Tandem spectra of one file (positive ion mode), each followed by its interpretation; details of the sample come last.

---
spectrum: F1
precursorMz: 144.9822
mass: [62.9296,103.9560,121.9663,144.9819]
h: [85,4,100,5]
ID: Reads as inorganic or metal-containing ion. Retention time: 1.4 min. Energy setting: 57.

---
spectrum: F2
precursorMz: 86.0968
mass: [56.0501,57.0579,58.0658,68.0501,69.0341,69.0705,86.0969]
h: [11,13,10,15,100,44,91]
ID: Likely formula C5H11N ([M+H]+, ion C5H12N+). Retention time: 1.2 min. Energy setting: 57.

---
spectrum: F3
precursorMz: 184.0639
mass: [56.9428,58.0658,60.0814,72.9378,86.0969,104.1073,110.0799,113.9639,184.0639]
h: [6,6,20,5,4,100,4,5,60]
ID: Likely choline sulfate, C[N+](C)(C)CCOS(=O)(=O)[O-] (C5H13NO4S, [M+H]+). Likely class: Organic sulfuric acids and derivatives. Retention time: 1.4 min. Energy setting: 57.
Chance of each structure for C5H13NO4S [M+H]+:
  choline sulfate, C[N+](C)(C)CCOS(=O)(=O)[O-] (0.82)
  not listed (0.18)
Fragment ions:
  58.0658 = C3H8N+ dimethyliminium
  60.0814 = C3H10N+ protonated trimethylamine
  86.0969 = C5H12N+
  104.1073 = C5H14NO+ choline
  184.0639 = C5H14NO4S+ (precursor)

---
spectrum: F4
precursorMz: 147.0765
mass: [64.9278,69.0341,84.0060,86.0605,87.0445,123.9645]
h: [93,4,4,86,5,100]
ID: Composition C5H11N2O3+; not identified further. Some main peaks are unassigned, so the spectrum may be mixed. Retention time: 1.3 min. Energy setting: 57.

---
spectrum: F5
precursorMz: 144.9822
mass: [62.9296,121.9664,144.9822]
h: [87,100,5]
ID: Reads as inorganic or metal-containing ion. Retention time: 1.3 min. Energy setting: 57.

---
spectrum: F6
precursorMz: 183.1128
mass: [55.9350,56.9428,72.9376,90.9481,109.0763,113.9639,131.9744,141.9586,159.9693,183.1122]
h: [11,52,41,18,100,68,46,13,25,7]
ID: Reads as inorganic or metal-containing ion. The spectrum may be mixed. Retention time: 1.4 min. Energy setting: 57.

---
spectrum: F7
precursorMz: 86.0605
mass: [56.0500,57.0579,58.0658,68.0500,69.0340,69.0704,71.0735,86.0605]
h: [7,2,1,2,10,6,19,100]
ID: Tentative composition C4H8NO+. The spectrum may be mixed. Retention time: 1.3 min. Energy setting: 57.

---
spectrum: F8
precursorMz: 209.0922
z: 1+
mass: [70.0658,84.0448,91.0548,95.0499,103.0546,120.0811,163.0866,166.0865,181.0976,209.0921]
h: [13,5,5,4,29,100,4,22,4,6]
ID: [M+H]+ of C10H12N2O3; best candidate, uncertain: N-carbamoylphenylalanine, NC(=O)NC(Cc1ccccc1)C(=O)O. Likely class: Carboxylic acids and derivatives. Retention time: 1.3 min. Energy setting: 57.
Chance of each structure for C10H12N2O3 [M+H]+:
  N-carbamoylphenylalanine, NC(=O)NC(Cc1ccccc1)C(=O)O (0.67)
  not listed (0.33)
Fragment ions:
  70.0658 = C4H8N+
  84.0448 = C4H6NO+
  91.0548 = C7H7+
  95.0499 = C6H7O+
  103.0546 = C8H7+
  120.0811 = C8H10N+
  163.0866 = C9H11N2O+
  166.0865 = C9H12NO2+
  181.0976 = C9H13N2O2+
  209.0921 = C10H13N2O3+ (precursor)

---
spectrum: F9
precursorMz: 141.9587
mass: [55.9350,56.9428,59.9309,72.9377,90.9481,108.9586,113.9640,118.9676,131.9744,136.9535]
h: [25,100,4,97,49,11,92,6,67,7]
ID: Reads as inorganic or metal-containing ion. Retention time: 1.3 min. Energy setting: 57.

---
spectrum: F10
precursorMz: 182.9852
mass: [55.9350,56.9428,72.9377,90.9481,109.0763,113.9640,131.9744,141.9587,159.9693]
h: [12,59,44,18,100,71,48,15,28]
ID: Reads as inorganic or metal-containing ion. Retention time: 1.4 min. Energy setting: 57.

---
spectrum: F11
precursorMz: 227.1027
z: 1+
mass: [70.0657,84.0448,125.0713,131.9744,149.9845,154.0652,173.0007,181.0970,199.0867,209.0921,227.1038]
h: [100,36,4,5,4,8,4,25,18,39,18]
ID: Tentatively Cyclo(Pro-Glu), O=C(O)CCC1NC(=O)C2CCCN2C1=O or a related isomer (C10H14N2O4, [M+H]+). Likely class: Carboxylic acids and derivatives. Retention time: 1.3 min. Energy setting: 57.
Chance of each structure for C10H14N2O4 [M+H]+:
  Cyclo(Pro-Glu), O=C(O)CCC1NC(=O)C2CCCN2C1=O (0.59)
  CC(C(=O)O)N1CC(=O)N2CCCC2C1=O (0.03)
  not listed (0.38)
Fragment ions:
  70.0657 = C4H8N+
  84.0448 = C4H6NO+
  125.0713 = C6H9N2O+
  181.0970 = C9H13N2O2+
  209.0921 = C10H13N2O3+
  227.1038 = C10H15N2O4+ (precursor)

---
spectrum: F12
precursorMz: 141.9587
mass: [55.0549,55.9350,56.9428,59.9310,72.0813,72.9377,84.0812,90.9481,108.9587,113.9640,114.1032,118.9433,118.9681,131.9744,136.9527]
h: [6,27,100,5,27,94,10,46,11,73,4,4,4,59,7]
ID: Reads as inorganic or metal-containing ion. Retention time: 1.4 min. Energy setting: 57.

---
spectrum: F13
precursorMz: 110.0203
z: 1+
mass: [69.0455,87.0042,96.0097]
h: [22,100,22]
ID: Probably not a sample metabolite as such: magnesium adduct ion, MgC2H4N3O+. A better scan would help confirm this. Retention time: 1.4 min. Energy setting: 57.

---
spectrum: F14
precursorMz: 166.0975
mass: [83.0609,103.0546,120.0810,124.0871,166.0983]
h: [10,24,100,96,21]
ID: Likely formula C8H11N3O ([M+H]+, ion C8H12N3O+). Retention time: 1.4 min. Energy setting: 57.

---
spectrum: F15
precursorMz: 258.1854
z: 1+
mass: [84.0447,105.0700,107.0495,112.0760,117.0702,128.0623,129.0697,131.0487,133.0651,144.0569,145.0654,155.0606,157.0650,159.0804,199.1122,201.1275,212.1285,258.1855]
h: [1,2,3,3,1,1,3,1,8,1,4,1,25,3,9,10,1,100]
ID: [M+H]+ of C17H23NO; probably Dextrorphan, CN1CCC23CCCCC2C1Cc1ccc(O)cc13 or a near isomer. Likely class: Morphinans. Retention time: 1.4 min. Energy setting: 57.
Chance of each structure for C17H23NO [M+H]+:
  Dextrorphan, CN1CCC23CCCCC2C1Cc1ccc(O)cc13 (0.44)
  CN1CCC23c4cccc(O)c4CC2CCCC3C1 (0.16)
  CN1CCC23CCCCC2(Cc2ccc(O)cc23)C1 (in silico) (0.04)
  CN1CCC23CCCCC12CCc1c(O)cccc13 (in silico) (0.04)
  not listed (0.32)
Fragment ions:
  84.0447 = C4H6NO+
  105.0700 = C8H9+
  107.0495 = C7H7O+
  112.0760 = C6H10NO+
  117.0702 = C9H9+
  129.0697 = C10H9+
  131.0487 = C9H7O+
  133.0651 = C9H9O+
  145.0654 = C10H9O+
  157.0650 = C11H9O+
  159.0804 = C11H11O+
  199.1122 = C14H15O+
  201.1275 = C14H17O+
  258.1855 = C17H24NO+ (precursor)

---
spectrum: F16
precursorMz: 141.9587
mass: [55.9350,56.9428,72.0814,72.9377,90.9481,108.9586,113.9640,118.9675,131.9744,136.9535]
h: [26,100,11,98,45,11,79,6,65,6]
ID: Reads as inorganic or metal-containing ion. Retention time: 1.4 min. Energy setting: 57.

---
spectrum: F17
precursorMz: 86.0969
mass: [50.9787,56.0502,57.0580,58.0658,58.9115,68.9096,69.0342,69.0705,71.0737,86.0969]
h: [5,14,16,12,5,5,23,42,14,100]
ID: Likely formula C5H11N ([M+H]+, ion C5H12N+). Retention time: 1.5 min. Energy setting: 57.
Fragment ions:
  56.0502 = C3H6N+
  58.0658 = C3H8N+
  69.0705 = C5H9+
  86.0969 = C5H12N+ (precursor)

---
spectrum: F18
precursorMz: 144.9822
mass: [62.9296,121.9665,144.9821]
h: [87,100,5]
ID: Reads as inorganic or metal-containing ion. A better scan would help confirm this. Retention time: 1.5 min. Energy setting: 57.

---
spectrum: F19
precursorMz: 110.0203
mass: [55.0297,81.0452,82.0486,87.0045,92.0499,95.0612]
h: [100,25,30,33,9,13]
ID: Probably not a sample metabolite as such: magnesium adduct ion, MgC2H4N3O+. A better scan would help confirm this. Retention time: 1.5 min. Energy setting: 57.

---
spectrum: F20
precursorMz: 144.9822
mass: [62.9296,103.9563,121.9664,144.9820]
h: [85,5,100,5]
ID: Reads as inorganic or metal-containing ion. Retention time: 1.4 min. Energy setting: 57.

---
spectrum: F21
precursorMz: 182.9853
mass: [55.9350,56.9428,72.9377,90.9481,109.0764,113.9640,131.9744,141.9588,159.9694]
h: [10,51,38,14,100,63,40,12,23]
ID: Reads as inorganic or metal-containing ion. Retention time: 1.3 min. Energy setting: 57.

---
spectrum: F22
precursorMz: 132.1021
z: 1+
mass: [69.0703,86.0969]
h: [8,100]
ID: Tentatively Leucine, CC(C)CC(N)C(=O)O or a related isomer (C6H13NO2, [M+H]+). Likely class: Carboxylic acids and derivatives. Retention time: 1.3 min. Energy setting: 57.
Chance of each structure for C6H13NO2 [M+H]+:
  Leucine, CC(C)CC(N)C(=O)O (0.55)
  Isoleucine, CCC(C)C(N)C(=O)O (0.09)
  not listed (0.36)
Fragment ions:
  69.0703 = C5H9+
  86.0969 = C5H12N+

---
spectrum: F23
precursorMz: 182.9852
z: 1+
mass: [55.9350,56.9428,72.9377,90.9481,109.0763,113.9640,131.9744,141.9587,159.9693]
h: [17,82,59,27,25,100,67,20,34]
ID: Reads as inorganic or metal-containing ion. Retention time: 1.5 min. Energy setting: 57.

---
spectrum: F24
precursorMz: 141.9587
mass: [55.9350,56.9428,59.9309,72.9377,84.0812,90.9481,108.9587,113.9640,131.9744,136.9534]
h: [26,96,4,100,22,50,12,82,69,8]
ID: Reads as inorganic or metal-containing ion. Retention time: 1.5 min. Energy setting: 57.

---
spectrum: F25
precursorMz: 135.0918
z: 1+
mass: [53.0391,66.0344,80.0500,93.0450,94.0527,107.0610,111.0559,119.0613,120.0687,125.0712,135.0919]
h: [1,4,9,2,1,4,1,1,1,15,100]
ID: Likely formula C8H10N2 ([M+H]+, ion C8H11N2+). Retention time: 1.3 min. Energy setting: 57.
Chance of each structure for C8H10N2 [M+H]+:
  5,6,7,8-tetrahydroquinoxaline, c1cnc2c(n1)CCCC2 (0.12)
  2-Allyl-6-methylpyrazine, C=CCc1cncc(C)n1 (0.06)
  not listed (0.82)
Fragment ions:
  53.0391 = C4H5+
  66.0344 = C4H4N+
  80.0500 = C5H6N+
  93.0450 = C5H5N2+
  107.0610 = C6H7N2+
  119.0613 = C7H7N2+
  135.0919 = C8H11N2+ (precursor)

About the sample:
Instrument: Thermo Q Exactive HF hybrid Orbitrap
Sample: run type: pooled QC; material: Media; factor: Pool; sample source: bacterial growth media; chromatography: HILIC; ACQUITY UPLC BEH Amide (150 x 2.1mm,1.7um)
Dataset: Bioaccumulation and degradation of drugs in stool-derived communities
